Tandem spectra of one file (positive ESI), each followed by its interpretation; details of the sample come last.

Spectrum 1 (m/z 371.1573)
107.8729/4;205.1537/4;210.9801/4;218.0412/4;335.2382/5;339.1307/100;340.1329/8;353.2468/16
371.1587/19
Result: Best ion formula, uncertain: C18H24N2NaO5+. RT = 4.1 min.
Fragment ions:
339.1307 C17H20N2NaO4+ (CH4O lost)
371.1587 precursor

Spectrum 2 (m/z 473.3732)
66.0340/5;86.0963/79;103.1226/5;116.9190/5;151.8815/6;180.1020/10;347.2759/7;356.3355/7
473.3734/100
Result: Best ion formula, uncertain: C29H49N2O3+. RT = 3.8 min.
Fragment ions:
66.0340 C4H4N+
86.0963 C5H12N+
103.1226 C5H15N2+
180.1020 C10H14NO2+
473.3734 precursor

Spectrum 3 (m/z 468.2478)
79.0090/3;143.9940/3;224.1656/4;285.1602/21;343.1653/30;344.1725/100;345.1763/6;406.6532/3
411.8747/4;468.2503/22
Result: Tentative formulas, best first: C26H34N3O5+ (score 0.30, explains 64%). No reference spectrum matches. RT = 3.8 min

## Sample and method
Organism: Rattus
Mass spectrometer: Q Exactive
Preparation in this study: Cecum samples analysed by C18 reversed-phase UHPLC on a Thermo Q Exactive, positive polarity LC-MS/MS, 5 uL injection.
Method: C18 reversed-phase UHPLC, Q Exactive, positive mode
Material: cecum
Dataset: SEED - Rat Cecum
Repository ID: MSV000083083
